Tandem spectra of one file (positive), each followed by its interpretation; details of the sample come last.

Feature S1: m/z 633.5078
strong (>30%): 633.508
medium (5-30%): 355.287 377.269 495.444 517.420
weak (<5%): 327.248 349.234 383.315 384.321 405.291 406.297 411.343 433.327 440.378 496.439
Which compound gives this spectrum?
Ion formula C37H70NaO6+; adduct and structure open. This scan alone may not settle the call. Observed at 575 s.

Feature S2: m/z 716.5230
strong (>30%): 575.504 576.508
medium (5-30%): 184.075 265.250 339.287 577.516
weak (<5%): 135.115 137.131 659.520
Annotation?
Ion formula C39H75NO8P+; adduct and structure open. Likely class: Glycerophospholipids. This scan alone may not settle the call. Estimated probability 0.98. Observed at 578 s.
Peak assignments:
  575.504: C37H67O4+

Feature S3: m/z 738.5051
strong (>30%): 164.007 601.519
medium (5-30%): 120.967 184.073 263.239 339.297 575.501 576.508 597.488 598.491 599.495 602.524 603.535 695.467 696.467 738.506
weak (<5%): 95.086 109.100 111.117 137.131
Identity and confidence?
Ion formula probably C39H74NNaO8P+. Estimated probability 0.86. Observed at 585 s.
Peak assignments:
  95.086: C7H11+
  109.100: C8H13+
  111.117: C8H15+
  164.007: C6H5NaO4+•
  575.501: C35H68NaO4+
  601.519: C37H70NaO4+
  738.506: C39H74NNaO8P+ precursor

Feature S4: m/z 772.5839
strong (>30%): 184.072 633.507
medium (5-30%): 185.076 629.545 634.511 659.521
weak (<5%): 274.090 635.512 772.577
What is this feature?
Ion formula C43H83NO8P+; adduct and structure open. Observed at 589 s.

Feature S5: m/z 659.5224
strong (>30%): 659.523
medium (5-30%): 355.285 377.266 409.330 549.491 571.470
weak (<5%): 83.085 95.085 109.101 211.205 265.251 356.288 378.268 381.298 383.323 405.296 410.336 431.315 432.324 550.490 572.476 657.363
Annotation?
Ion formula probably C39H72NaO6+. Observed at 627 s.
Peak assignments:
  83.085: C6H11+
  95.085: C7H11+
  109.101: C8H13+
  265.251: C16H34NaO+
  355.285: C21H39O4+
  377.266: C21H38NaO4+
  381.298: C21H42NaO4+
  405.296: C23H42NaO4+
  431.315: C25H44NaO4+
  659.523: C39H72NaO6+ precursor

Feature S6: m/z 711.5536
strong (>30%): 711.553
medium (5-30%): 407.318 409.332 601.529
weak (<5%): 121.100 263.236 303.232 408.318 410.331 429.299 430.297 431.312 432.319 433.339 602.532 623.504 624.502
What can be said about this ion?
Ion formula C43H76NaO6+; adduct and structure open. Likely class: Glycerolipids. This scan alone may not settle the call. Estimated probability 0.93. Observed at 652 s.
Peak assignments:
  303.232: C20H31O2+
  409.332: C25H45O4+
  431.312: C25H44NaO4+
  601.529: C41H70NaO+
  623.504: C41H67O4+ loss of C2H9NaO2
  711.553: C43H76NaO6+ precursor

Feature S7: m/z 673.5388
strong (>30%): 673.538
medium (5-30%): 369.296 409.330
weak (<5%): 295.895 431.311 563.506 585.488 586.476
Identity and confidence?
Ion formula probably C40H74NaO6+. Observed at 680 s.
Peak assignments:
  369.296: C20H42NaO4+
  563.506: C36H67O4+
  673.538: C40H74NaO6+ precursor

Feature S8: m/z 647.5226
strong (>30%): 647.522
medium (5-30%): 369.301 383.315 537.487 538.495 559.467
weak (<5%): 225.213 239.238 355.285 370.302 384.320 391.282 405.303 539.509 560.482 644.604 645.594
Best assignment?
Ion C38H72NaO6+, likely [M+Na]+ of C38H72O6; structure open. Estimated probability 0.96. Observed at 691 s.
Peak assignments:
  355.285: C21H39O4+
  369.301: C22H41O4+
  383.315: C23H43O4+
  391.282: C22H40NaO4+
  559.467: C34H64NaO4+ loss of C4H8O2
  560.482: C36H64O4+•
  647.522: C38H72NaO6+ precursor

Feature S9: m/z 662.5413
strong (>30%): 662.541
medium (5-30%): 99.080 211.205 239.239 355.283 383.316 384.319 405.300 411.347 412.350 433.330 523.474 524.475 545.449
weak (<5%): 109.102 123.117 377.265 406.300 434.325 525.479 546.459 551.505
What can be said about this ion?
By mass alone: 123.117 C9H15+, 109.102 C8H13+. Observed at 727 s.

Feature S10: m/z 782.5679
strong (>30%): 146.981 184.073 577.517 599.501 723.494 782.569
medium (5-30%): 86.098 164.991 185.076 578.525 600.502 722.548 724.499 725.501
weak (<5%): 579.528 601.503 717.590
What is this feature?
Ion formula C42H82NNaO8P+; adduct and structure open. Likely class: Glycerophospholipids. Estimated probability 1.00. Observed at 787 s.
Peak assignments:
  599.501: C37H68NaO4+
  723.494: C39H73NaO8P+ loss of C3H9N
  782.569: C42H82NNaO8P+ precursor

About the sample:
Instrument: maXis
Method: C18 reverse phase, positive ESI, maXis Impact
Run type: blank
Data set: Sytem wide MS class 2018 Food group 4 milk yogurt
